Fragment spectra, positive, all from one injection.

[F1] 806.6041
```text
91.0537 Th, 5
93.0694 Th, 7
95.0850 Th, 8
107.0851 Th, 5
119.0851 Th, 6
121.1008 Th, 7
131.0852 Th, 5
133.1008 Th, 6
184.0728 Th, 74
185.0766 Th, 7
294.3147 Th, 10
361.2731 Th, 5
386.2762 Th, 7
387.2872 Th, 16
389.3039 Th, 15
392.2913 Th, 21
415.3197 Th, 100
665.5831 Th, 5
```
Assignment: Ion formula probably C47H85NO7P+. It comes off at 60.9 min.
Assigned peaks: 91.0537 = C7H7+ | 93.0694 = C7H9+ | 95.0850 = C7H11+ | 107.0851 = C8H11+ | 119.0851 = C9H11+ | 121.1008 = C9H13+ | 131.0852 = C10H11+ | 133.1008 = C10H13+ | 184.0728 = C5H15NO4P+ | 294.3147 = C20H40N+ | 361.2731 = C23H37O3+ | 387.2872 = C25H39O3+ | 389.3039 = C25H41O3+ | 392.2913 = C20H43NO4P+ | 415.3197 = C27H43O3+

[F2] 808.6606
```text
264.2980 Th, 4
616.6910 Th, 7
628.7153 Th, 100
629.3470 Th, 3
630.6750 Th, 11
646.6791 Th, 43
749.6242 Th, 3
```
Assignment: Composition C48H90NO8+; not identified further. This scan alone may not settle the call. Some main peaks are unassigned, so the spectrum may be mixed. It comes off at 60.5 min.

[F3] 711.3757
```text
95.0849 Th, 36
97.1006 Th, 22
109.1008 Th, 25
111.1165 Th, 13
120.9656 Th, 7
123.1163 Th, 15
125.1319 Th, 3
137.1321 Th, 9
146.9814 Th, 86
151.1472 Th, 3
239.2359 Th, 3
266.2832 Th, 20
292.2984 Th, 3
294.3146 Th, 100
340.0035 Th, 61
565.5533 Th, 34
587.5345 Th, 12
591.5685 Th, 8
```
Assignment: Fragments with one fitting formula: 137.1321 C10H17+, 123.1163 C9H15+, 111.1165 C8H15+, 109.1008 C8H13+, 97.1006 C7H13+, 95.0849 C7H11+. No confident formula. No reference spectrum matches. It comes off at 61.1 min.

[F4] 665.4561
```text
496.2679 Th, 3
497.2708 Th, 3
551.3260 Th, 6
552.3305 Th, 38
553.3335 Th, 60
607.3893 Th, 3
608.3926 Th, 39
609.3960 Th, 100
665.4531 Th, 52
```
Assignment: Neutral losses: C4H8 to 609.3960. Candidate ion formulas, none certain: C38H65O9+ (89% of fragment height). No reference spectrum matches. It comes off at 60.3 min.

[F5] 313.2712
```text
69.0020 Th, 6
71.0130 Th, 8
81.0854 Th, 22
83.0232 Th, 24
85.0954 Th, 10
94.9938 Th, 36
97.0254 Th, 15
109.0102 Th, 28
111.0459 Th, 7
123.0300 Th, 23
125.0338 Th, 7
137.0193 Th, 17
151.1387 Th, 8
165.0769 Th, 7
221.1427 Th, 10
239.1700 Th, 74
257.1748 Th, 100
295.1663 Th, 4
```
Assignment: Composition C19H37O3+; not identified further. This scan alone may not settle the call. Some main peaks are unassigned, so the spectrum may be mixed. It comes off at 61.2 min.

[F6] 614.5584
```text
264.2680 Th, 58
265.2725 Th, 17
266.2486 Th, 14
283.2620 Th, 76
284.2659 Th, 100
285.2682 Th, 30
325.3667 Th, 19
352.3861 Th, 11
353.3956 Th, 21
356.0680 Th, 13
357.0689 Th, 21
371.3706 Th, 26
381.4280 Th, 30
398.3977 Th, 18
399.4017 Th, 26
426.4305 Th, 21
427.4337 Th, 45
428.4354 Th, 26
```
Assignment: Likely inorganic or metal-containing ion. This scan alone may not settle the call. It comes off at 61.5 min.

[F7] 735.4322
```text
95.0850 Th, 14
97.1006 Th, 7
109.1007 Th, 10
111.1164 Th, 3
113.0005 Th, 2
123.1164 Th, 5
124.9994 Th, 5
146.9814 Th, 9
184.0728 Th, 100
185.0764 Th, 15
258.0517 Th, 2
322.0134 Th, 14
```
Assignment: Fragments with one fitting formula: 109.1007 C8H13+, 97.1006 C7H13+, 95.0850 C7H11+. No confident formula. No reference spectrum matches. It comes off at 61.3 min.

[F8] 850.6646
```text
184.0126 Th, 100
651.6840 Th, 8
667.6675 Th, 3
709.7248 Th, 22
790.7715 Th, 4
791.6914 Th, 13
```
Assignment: A weak lead: PC 42:3, C50H94NO8P, [M+H-H2O]+. This scan alone may not settle the call. It comes off at 61.5 min.

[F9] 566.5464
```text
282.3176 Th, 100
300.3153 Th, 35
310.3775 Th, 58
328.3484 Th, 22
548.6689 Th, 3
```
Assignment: Ion formula probably C36H72NO3+. This scan alone may not settle the call. It comes off at 61.8 min.

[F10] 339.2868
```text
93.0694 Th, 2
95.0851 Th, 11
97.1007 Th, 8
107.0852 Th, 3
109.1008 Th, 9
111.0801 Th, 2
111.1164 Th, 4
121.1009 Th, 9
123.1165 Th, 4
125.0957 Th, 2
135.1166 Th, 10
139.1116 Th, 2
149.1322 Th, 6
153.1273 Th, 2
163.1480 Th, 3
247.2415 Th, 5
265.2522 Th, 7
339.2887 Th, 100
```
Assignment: Likely formula C21H40O4 ([M+H-H2O]+, ion C21H39O3+). It comes off at 61.4 min.
Assigned peaks: 93.0694 = C7H9+ | 95.0851 = C7H11+ | 97.1007 = C7H13+ | 107.0852 = C8H11+ | 109.1008 = C8H13+ | 111.0801 = C7H11O+ | 111.1164 = C8H15+ | 121.1009 = C9H13+ | 123.1165 = C9H15+ | 125.0957 = C8H13O+ | 135.1166 = C10H15+ | 139.1116 = C9H15O+ | 149.1322 = C11H17+ loss of C10H22O3 | 153.1273 = C10H17O+ loss of C11H22O2 | 163.1480 = C12H19+ loss of C9H20O3 | 247.2415 = C18H31+ loss of C3H8O3 | 265.2522 = C18H33O+ loss of C3H6O2 | 339.2887 = C21H39O3+ (precursor)

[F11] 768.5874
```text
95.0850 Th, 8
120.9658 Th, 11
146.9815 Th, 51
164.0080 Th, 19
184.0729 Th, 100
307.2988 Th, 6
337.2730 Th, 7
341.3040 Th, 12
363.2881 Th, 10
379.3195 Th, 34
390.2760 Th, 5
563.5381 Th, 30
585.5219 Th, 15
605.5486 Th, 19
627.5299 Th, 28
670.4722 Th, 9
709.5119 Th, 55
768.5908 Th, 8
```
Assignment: Fragments with one fitting formula: 95.0850 C7H11+. No confident formula. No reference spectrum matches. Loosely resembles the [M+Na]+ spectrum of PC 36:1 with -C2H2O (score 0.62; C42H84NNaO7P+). It comes off at 60.2 min.

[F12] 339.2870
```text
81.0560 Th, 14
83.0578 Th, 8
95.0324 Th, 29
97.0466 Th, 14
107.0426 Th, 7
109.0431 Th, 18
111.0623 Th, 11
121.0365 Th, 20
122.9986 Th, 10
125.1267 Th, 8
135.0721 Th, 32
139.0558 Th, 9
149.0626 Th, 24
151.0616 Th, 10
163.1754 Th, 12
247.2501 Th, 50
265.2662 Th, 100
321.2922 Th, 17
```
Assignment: Composition C21H39O3+; not identified further. This scan alone may not settle the call. Some main peaks are unassigned, so the spectrum may be mixed. It comes off at 60.3 min.

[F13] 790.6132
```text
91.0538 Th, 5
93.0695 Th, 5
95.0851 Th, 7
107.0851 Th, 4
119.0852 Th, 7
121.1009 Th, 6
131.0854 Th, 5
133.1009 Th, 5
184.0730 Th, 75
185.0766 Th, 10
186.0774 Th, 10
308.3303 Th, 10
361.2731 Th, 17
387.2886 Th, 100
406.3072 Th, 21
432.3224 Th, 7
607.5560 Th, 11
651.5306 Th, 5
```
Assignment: Fragments with one fitting formula: 133.1009 C10H13+, 121.1009 C9H13+, 119.0852 C9H11+, 95.0851 C7H11+, 93.0695 C7H9+, 91.0538 C7H7+. No confident formula. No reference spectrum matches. It comes off at 60.1 min.

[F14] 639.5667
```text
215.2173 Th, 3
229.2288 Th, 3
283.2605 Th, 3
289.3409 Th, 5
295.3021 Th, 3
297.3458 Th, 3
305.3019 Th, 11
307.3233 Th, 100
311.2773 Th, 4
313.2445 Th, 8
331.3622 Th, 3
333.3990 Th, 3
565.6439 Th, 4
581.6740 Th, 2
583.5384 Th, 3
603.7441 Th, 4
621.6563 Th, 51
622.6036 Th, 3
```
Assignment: Ion formula probably C43H75O3+. This scan alone may not settle the call. Some main peaks are unassigned, so the spectrum may be mixed. It comes off at 60.4 min.

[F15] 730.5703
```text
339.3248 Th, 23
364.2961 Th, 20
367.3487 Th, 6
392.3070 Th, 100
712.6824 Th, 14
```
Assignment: Composition C41H81NO7P+; not identified further. Likely class: Glycerophospholipids. This scan alone may not settle the call. It comes off at 62.0 min.
Assigned peaks: 339.3248 = C22H43O2+ | 364.2961 = C19H43NO3P+

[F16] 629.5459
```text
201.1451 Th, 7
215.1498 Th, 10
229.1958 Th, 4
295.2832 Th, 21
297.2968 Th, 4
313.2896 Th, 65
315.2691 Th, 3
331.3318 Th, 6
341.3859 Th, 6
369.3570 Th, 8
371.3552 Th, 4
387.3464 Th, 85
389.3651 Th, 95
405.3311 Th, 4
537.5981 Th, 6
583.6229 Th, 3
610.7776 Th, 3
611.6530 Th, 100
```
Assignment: Composition C41H73O4+; not identified further. This scan alone may not settle the call. It comes off at 62.0 min.

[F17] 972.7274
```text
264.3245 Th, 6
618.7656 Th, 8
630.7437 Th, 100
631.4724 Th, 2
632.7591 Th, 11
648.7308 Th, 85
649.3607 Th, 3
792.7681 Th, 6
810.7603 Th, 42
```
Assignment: Composition C54H102NO13+; not identified further. This scan alone may not settle the call. It comes off at 61.7 min.

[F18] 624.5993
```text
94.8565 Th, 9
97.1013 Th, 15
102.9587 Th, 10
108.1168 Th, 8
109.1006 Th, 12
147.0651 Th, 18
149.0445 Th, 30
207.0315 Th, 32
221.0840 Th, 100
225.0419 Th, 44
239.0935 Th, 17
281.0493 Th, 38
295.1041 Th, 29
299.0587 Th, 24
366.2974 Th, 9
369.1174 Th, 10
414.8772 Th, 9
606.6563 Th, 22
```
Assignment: Fragments with one fitting formula: 109.1006 C8H13+, 97.1013 C7H13+. No confident formula. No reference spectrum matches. It comes off at 61.9 min.

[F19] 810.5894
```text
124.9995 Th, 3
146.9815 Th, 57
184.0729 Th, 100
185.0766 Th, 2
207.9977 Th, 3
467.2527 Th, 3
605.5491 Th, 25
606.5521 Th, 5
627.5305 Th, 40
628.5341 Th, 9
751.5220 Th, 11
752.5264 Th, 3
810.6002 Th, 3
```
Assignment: No confident formula. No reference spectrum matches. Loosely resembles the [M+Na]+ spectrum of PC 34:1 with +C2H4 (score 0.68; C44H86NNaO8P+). It comes off at 60.2 min.

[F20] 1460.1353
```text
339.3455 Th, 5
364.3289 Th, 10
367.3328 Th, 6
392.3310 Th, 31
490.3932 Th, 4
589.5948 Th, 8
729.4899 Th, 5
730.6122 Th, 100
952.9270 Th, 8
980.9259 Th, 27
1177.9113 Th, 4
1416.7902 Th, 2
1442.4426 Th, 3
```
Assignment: Composition C82H161N2O14P2+; not identified further. This ion alone may not settle the call. Some main peaks are unassigned, so the spectrum may be mixed. It comes off at 60.6 min.

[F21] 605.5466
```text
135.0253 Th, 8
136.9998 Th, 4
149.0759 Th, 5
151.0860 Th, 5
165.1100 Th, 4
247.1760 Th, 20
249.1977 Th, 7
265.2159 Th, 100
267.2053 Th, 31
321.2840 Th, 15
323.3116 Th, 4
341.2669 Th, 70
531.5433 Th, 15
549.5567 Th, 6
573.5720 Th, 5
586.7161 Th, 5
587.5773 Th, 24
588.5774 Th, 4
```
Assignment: Ion formula probably C39H73O4+. It comes off at 59.9 min.
Assigned peaks: 265.2159 = C17H29O2+ | 341.2669 = C20H37O4+ | 549.5567 = C37H73O2+ loss of C2O2

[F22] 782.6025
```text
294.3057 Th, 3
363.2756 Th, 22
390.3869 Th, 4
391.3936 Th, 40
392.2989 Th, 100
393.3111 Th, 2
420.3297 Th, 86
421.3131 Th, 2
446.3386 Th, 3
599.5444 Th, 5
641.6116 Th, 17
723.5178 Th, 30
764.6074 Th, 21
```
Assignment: Composition C45H85NO7P+; not identified further. This scan alone may not settle the call. It comes off at 62.2 min.

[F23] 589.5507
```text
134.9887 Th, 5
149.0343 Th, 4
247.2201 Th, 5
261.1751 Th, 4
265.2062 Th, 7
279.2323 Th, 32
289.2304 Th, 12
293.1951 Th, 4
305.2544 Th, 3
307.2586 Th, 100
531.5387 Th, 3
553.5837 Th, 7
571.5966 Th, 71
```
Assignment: Composition C39H73O3+; not identified further. This scan alone may not settle the call. Some main peaks are unassigned, so the spectrum may be mixed. It comes off at 60.6 min.

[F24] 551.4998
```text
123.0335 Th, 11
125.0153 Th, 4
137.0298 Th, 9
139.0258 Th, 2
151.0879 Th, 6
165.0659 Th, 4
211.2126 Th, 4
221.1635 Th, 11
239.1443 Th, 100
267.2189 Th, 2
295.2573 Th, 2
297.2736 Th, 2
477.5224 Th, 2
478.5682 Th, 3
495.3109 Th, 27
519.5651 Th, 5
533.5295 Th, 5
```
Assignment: Composition C35H67O4+; not identified further. This scan alone may not settle the call. It comes off at 61.2 min.

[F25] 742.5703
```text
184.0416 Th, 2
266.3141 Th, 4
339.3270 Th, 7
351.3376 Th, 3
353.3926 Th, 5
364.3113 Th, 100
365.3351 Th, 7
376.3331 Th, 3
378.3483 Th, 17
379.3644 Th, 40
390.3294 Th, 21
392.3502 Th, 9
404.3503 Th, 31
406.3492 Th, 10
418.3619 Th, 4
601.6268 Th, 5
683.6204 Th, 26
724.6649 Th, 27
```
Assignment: Ion formula probably C42H81NO7P+. This scan alone may not settle the call. It comes off at 59.8 min.
Assigned peaks: 392.3502 = C25H46NO2+ | 404.3503 = C26H46NO2+

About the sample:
Sample origin: Homo sapiens
Acquired on: LTQ Orbitrap Velos
This injection: method: lipidomics, positive mode; material: Calu-3 2B4 cells; treatment: MERS-CoV delta35 mutant infection; time: 0 hours
Study: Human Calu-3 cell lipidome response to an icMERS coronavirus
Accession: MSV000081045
